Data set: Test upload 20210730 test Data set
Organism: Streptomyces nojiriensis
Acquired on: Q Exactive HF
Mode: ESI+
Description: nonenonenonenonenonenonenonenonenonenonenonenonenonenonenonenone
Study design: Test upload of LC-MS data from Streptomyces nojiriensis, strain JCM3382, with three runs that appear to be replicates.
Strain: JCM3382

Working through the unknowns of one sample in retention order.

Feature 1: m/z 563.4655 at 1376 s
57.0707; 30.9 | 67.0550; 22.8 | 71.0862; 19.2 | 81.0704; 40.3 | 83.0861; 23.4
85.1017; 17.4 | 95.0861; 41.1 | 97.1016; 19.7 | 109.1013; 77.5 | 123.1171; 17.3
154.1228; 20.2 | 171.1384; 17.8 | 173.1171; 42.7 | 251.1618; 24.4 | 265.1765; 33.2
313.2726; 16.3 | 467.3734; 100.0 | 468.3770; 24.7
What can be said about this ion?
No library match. Formula: undetermined. Small ions: 173.1171 C9H17O3+, 171.1384 C10H19O2+, 154.1228 C9H16NO+, 123.1171 C9H15+, 109.1013 C8H13+, 97.1016 C7H13+, 95.0861 C7H11+, 85.1017 C6H13+, 83.0861 C6H11+, 81.0704 C6H9+.

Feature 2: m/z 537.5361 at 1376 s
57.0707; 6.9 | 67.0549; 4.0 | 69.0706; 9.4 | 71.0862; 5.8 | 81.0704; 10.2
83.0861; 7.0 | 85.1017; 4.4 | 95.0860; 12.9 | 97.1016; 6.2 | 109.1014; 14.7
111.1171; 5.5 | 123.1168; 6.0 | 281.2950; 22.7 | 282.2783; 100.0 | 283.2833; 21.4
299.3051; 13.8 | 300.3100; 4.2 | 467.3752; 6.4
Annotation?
Ion formula probably C34H69N2O2+.

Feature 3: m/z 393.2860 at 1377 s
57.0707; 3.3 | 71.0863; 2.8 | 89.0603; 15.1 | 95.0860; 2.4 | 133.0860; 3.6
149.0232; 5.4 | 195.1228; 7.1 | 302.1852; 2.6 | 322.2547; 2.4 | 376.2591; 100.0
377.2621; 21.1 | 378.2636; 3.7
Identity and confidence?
Ion formula probably C21H37N4O3+.

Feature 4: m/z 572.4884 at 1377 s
57.0708; 24.9 "C4H9+" | 67.0549; 20.5 "C5H7+" | 71.0863; 16.6 "C5H11+" | 81.0703; 20.9 "C6H9+" | 83.0860; 26.1 "C6H11+"
85.1018; 17.1 "C6H13+" | 89.0603; 66.8 | 95.0860; 40.8 "C7H11+" | 97.1017; 21.5 "C7H13+" | 109.1015; 60.1 "C8H13+"
111.1172; 14.8 "C8H15+" | 123.1169; 22.6 "C9H15+" | 133.0858; 32.8 | 257.2120; 19.2 "C15H29O3+" | 285.2420; 23.4
299.2575; 100.0 | 300.2599; 23.2 | 383.3153; 13.7 "C23H43O4+"
Annotation?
Composition C33H66NO6+; not identified further. Class: Glycerolipids.

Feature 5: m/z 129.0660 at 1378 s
59.0612; 47.0 "C2H7N2+ loss of C3H2O2" | 60.0452; 36.1 "C2H6NO+ loss of C3H3NO" | 70.0659; 2.6 | 83.0609; 20.2 "C4H7N2+ loss of CH2O2" | 87.0559; 2.9
88.0762; 100.0 | 89.0794; 4.9 | 101.0713; 2.3
What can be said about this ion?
Composition C5H9N2O2+; not identified further.

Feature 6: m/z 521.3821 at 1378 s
57.0708; 31.1 "C4H9+" | 69.0706; 20.4 "C5H9+" | 71.0862; 22.6 "C5H11+" | 81.0704; 16.4 "C6H9+" | 83.0862; 18.2 "C6H11+"
89.0604; 16.2 | 95.0859; 35.2 "C7H11+" | 97.1016; 20.8 "C7H13+" | 109.1016; 29.7 "C8H13+" | 195.0992; 40.3 "C9H16NaO3+"
211.0945; 13.9 "C9H16NaO4+" | 223.1305; 60.9 "C11H20NaO3+" | 279.1552; 15.3 | 299.2577; 27.8 | 311.2953; 14.5 "C20H39O2+"
453.3543; 15.7 | 519.3661; 15.3 | 521.3842; 100.0 "precursor"
What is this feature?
Ion formula probably C29H54NaO6+.

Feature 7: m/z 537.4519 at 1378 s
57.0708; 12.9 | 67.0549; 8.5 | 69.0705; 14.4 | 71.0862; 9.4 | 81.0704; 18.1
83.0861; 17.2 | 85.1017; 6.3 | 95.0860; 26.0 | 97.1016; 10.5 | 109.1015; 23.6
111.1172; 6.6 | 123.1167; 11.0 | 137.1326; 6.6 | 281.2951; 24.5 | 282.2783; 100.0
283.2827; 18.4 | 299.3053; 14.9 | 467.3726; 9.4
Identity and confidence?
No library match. Formula: undetermined. Small ions: 137.1326 C10H17+, 123.1167 C9H15+, 111.1172 C8H15+, 109.1015 C8H13+, 97.1016 C7H13+, 95.0860 C7H11+, 85.1017 C6H13+, 83.0861 C6H11+, 81.0704 C6H9+.

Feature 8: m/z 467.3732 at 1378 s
57.0708; 26.4 "C4H9+" | 67.0549; 44.4 "C5H7+" | 69.0705; 12.3 "C5H9+" | 71.0862; 22.6 "C5H11+" | 81.0705; 15.5 "C6H9+"
83.0862; 22.8 "C6H11+" | 85.1018; 17.8 "C6H13+" | 89.0602; 68.5 | 95.0859; 39.7 "C7H11+" | 97.1017; 11.4 "C7H13+"
109.1014; 100.0 "C8H13+" | 110.1047; 9.7 | 111.1172; 6.5 "C8H15+" | 119.0860; 6.4 "C9H11+" | 133.0859; 46.2
173.1171; 12.0 "C9H17O3+" | 177.1124; 8.7 | 467.3716; 13.7 "precursor"
Which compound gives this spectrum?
Ion formula probably C28H51O5+.

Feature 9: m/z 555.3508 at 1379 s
69.0706; 18.8 "C5H9+" | 71.0862; 18.7 "C5H11+" | 81.0705; 33.1 "C6H9+" | 89.0602; 100.0 | 91.0579; 28.2
95.0859; 37.4 "C7H11+" | 109.1016; 30.0 "C8H13+" | 133.0858; 56.1 | 199.1326; 45.0 "C11H19O3+" | 211.0942; 22.5 "C7H11N6O2+"
223.0640; 26.2 "C14H9NO2+•" | 285.0102; 26.6 | 299.0619; 22.1 | 299.2574; 52.7 | 311.2938; 67.5
312.2991; 18.2 | 355.0710; 28.2 | 393.2606; 18.2
Which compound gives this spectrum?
Ion formula probably C26H47N6O7+. The call may need more than this one scan.

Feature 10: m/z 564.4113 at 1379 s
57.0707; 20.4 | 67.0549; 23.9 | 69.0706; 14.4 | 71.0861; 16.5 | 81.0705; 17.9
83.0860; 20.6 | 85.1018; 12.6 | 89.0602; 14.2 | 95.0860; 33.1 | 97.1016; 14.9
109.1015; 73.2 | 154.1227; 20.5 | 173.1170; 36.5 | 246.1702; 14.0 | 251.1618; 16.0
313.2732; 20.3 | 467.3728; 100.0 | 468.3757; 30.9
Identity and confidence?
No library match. Formula: undetermined. Small ions: 154.1227 C9H16NO+, 109.1015 C8H13+, 97.1016 C7H13+, 95.0860 C7H11+, 89.0602 C4H9O2+, 85.1018 C6H13+, 83.0860 C6H11+, 81.0705 C6H9+, 71.0861 C5H11+.

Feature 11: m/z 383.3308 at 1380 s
57.0707; 7.4 "C4H9+" | 71.0499; 3.7 "C4H7O+" | 71.0863; 6.2 "C5H11+" | 81.0706; 17.2 "C6H9+" | 83.0862; 7.2 "C6H11+"
83.9836; 4.7 | 85.1016; 4.7 "C6H13+" | 92.1271; 9.2 | 95.0859; 7.8 "C7H11+" | 97.1016; 5.0 "C7H13+"
109.1015; 8.1 "C8H13+" | 135.1177; 4.6 "C10H15+" | 353.6660; 3.8 | 383.3302; 100.0 "precursor"
What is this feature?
C27H43O+; most likely C27H42O as [M+H]+. No structure assigned.
Chance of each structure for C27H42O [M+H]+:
  3,5-cholestadien-7-one, CC(C)CCCC(C)C1CCC2C3C(=O)C=C4C=CCCC4(C)C3CCC12C 0.35
  CC(C)CCCC(C)C1CCC2C3C(C=O)=C4C=CCCC4(C)C3CCC12C 0.03
  other 0.62

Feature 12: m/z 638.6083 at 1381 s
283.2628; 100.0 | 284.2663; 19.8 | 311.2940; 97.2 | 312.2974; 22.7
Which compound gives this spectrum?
Ion formula probably C40H80NO4+.

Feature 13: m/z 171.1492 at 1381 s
59.0612; 38.1 "C2H7N2+" | 60.0452; 14.5 "C2H6NO+" | 61.0288; 2.6 | 72.0451; 36.2 "C3H6NO+ loss of C6H13N" | 80.0369; 2.5
83.0860; 10.3 "C6H11+ loss of C3H8N2O" | 87.0558; 38.3 "C3H7N2O+ loss of C6H12" | 89.0714; 60.8 "C3H9N2O+ loss of C6H10" | 90.9771; 3.6 | 92.0504; 3.5 "C6H6N+ loss of C3H13NO"
93.0577; 7.8 "C6H7N+•" | 100.0875; 16.8 | 101.0714; 16.5 "C4H9N2O+ loss of C5H10" | 110.0716; 3.4 | 128.0815; 17.5
130.1585; 6.3 | 162.9767; 2.7 | 171.1491; 100.0 "precursor"
Identity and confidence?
C9H19N2O+; most likely C9H18N2O as [M+H]+. No structure assigned.

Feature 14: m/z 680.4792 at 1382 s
57.0706; 7.8 "C4H9+" | 59.0613; 4.8 | 71.0861; 6.7 "C5H11+" | 81.0704; 8.3 "C6H9+" | 89.0603; 5.4
95.0862; 8.2 "C7H11+" | 97.1017; 6.5 "C7H13+" | 101.0712; 6.6 | 109.1014; 8.6 "C8H13+" | 439.2007; 19.2
440.2096; 5.5 | 495.2655; 100.0 "C30H40O4P+" | 496.2703; 35.6 | 497.2720; 5.8 | 521.4597; 4.4
551.3283; 45.8 "C34H48O4P+" | 552.3295; 14.7 | 607.3900; 4.7
Best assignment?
Tentatively Tris(2,4-di-tert-butylphenyl)phosphate, CC(C)(C)c1ccc(OP(=O)(Oc2ccc(C(C)(C)C)cc2C(C)(C)C)Oc2ccc(C(C)(C)C)cc2C(C)(C)C)c(C(C)(C)C)c1 or a related isomer (C42H63O4P, [M+NH4]+).
Chance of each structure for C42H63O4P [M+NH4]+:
  Tris(2,4-di-tert-butylphenyl)phosphate, CC(C)(C)c1ccc(OP(=O)(Oc2ccc(C(C)(C)C)cc2C(C)(C)C)Oc2ccc(C(C)(C)C)cc2C(C)(C)C)c(C(C)(C)C)c1 0.10
  tris(3,5-ditert-butylphenyl) phosphate, CC(C)(C)c1cc(OP(=O)(Oc2cc(C(C)(C)C)cc(C(C)(C)C)c2)Oc2cc(C(C)(C)C)cc(C(C)(C)C)c2)cc(C(C)(C)C)c1 0.03
  other 0.87

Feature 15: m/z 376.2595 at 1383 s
57.0708; 7.5 "C4H9+" | 73.0289; 4.5 "C3H5O2+" | 89.0604; 6.7 | 109.1020; 4.0 "C8H13+" | 135.9815; 3.5
239.8135; 4.0 | 293.1866; 11.4 "C16H25N2O3+ loss of C5H9N" | 302.1864; 10.5 "C17H24N3O2+ loss of C4H10O" | 376.2592; 100.0 "precursor"
Best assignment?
Ion formula probably C21H34N3O3+. The call may need more than this one scan.
Chance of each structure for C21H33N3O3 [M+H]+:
  CC(C)(C)C(=O)Nc1cc(NC(=O)C(C)(C)C)cc(NC(=O)C(C)(C)C)c1 0.27
  other 0.73

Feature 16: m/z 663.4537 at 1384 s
57.0708; 9.1 "C4H9+" | 83.0861; 4.6 "C6H11+" | 89.0603; 4.4 | 95.0861; 3.7 | 97.1017; 3.8
309.2783; 40.7 | 310.2839; 5.0 | 311.2942; 45.7 | 311.3290; 3.3 | 312.2988; 6.3
383.1406; 6.2 "C22H24O4P+" | 439.2032; 39.1 "C26H32O4P+" | 440.2072; 9.1 | 495.2655; 100.0 "C30H40O4P+" | 496.2689; 28.9
497.2718; 3.9 | 551.3297; 16.5 "C34H48O4P+" | 552.3328; 5.0
What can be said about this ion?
Tentatively Tris(2,4-di-tert-butylphenyl)phosphate, CC(C)(C)c1ccc(OP(=O)(Oc2ccc(C(C)(C)C)cc2C(C)(C)C)Oc2ccc(C(C)(C)C)cc2C(C)(C)C)c(C(C)(C)C)c1 or a related isomer (C42H63O4P, [M+H]+).

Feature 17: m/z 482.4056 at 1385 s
57.0706; 8.9 "C4H9+" | 67.0551; 4.3 "C5H7+" | 69.0704; 5.7 "C5H9+" | 71.0862; 4.7 "C5H11+" | 81.0704; 7.1 "C6H9+"
87.0445; 7.7 "C4H7O2+" | 89.0602; 100.0 | 90.0639; 4.9 | 95.0860; 9.9 "C7H11+" | 101.0710; 4.9
109.1014; 7.6 "C8H13+" | 111.1168; 4.4 "C8H15+" | 133.0859; 74.1 | 154.1227; 18.9 "C9H16NO+" | 177.1122; 17.4
244.2646; 6.8 "C15H34NO+" | 246.1708; 4.3 "C12H24NO4+" | 283.1745; 6.7
Best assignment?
C25H56NO7+; most likely C25H52O7 as [M+NH4]+. No structure assigned.
Chance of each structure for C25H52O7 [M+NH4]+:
  CCCCCCCCCCCCCOCCOCCOCCOCCOCCOCCO 0.21
  CCCCCCCCCCCC(C)OCCOCCOCCOCCOCCOCCO (in silico) 0.12
  CC(C)CCCCCCCCCCOCCOCCOCCOCCOCCOCCO 0.03
  other 0.64

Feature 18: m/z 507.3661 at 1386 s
57.0707; 2.5 | 69.0705; 2.2 | 83.0861; 2.9 | 85.1017; 2.8 | 95.0860; 3.5
109.1016; 2.1 | 195.0991; 92.2 "C9H16NaO3+" | 196.1027; 10.5 | 229.1434; 2.3 | 251.1254; 15.4 "C12H20NaO4+"
257.2463; 1.9 | 313.2733; 35.3 | 313.3078; 2.0 | 314.2763; 8.4 | 335.2550; 3.9
507.3658; 100.0 "precursor"
Identity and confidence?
Ion formula probably C28H52NaO6+.

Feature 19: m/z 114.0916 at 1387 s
54.9911; 1.9 | 55.0550; 2.9 "C4H7+ loss of C2H5NO" | 57.0708; 2.5 "C4H9+ loss of C2H3NO" | 58.0662; 1.8 "C3H8N+ loss of C3H4O" | 60.0451; 2.5 "C2H6NO+ loss of C4H6"
69.0707; 2.8 "C5H9+ loss of CH3NO" | 71.0610; 4.3 | 72.0814; 4.1 "C4H10N+ loss of C2H2O" | 74.0607; 25.2 "C3H8NO+ loss of C3H4" | 74.0971; 42.2
79.0548; 5.0 "C6H7+ loss of H2O + NH3" | 87.8630; 2.4 | 91.0577; 3.5 | 96.0810; 4.4 "C6H10N+ loss of H2O" | 97.0651; 2.5 "C6H9O+ loss of NH3"
98.0718; 2.7 | 112.0756; 2.3 | 114.0915; 100.0 "precursor"
Which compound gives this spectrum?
Ion formula probably C6H12NO+.

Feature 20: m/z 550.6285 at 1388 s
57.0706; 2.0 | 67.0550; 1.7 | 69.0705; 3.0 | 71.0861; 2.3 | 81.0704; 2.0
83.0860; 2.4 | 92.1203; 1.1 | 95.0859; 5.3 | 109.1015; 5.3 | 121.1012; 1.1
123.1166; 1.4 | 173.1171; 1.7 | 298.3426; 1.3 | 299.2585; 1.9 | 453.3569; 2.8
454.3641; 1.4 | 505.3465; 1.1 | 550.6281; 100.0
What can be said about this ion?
Ion formula probably C38H80N+.

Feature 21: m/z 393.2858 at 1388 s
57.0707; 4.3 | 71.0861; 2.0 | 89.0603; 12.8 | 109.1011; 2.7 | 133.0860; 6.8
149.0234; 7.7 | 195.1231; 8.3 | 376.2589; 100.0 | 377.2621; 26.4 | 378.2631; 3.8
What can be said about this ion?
Ion formula probably C21H37N4O3+.

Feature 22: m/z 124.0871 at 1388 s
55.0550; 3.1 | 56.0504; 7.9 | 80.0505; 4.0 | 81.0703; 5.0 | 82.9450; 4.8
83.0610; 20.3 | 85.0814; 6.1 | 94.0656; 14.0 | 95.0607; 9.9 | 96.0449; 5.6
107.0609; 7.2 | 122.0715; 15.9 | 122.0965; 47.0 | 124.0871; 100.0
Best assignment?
Composition C6H10N3+; not identified further.

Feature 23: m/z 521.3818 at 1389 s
57.0707; 14.8 "C4H9+" | 71.0863; 10.7 "C5H11+" | 81.0706; 13.3 "C6H9+" | 83.0861; 10.8 "C6H11+" | 85.1019; 10.9 "C6H13+"
89.0603; 8.4 | 95.0858; 12.2 "C7H11+" | 109.1015; 18.1 "C8H13+" | 195.0995; 15.2 "C9H16NaO3+" | 211.0939; 54.4 "C9H16NaO4+"
223.1306; 27.8 "C11H20NaO3+" | 251.1257; 8.9 "C12H20NaO4+" | 267.1206; 7.9 "C12H20NaO5+" | 299.2593; 12.3 "C18H35O3+" | 311.2934; 9.0
313.2725; 23.1 | 519.3677; 10.5 | 521.3828; 100.0 "precursor"
Identity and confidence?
Ion formula probably C29H54NaO6+.

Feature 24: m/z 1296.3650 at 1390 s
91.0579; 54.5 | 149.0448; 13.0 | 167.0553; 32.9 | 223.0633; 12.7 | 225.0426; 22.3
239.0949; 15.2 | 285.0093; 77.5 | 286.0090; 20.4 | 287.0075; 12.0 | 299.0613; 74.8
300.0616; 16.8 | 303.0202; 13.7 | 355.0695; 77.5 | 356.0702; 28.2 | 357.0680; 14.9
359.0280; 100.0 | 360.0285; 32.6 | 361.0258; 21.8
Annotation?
Reads as siloxane background ion.

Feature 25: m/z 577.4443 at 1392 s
57.0708; 2.9 | 71.0862; 3.9 | 81.0705; 4.5 "C6H9+" | 83.0863; 2.5 | 95.0860; 5.1 "C7H11+"
109.1016; 4.2 "C8H13+" | 123.1171; 2.3 | 195.0995; 4.3 "C9H16NaO3+" | 265.1771; 7.4 "C14H26NaO3+" | 279.1929; 100.0 "C15H28NaO3+"
280.1960; 20.0 | 293.2081; 5.9 | 299.2581; 18.9 "C18H35O3+" | 300.2627; 4.4 | 321.2048; 3.9
335.2190; 30.8 "C18H32NaO4+" | 336.2234; 8.5 | 577.4444; 91.5 "precursor"
What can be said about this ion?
Ion formula probably C33H62NaO6+.
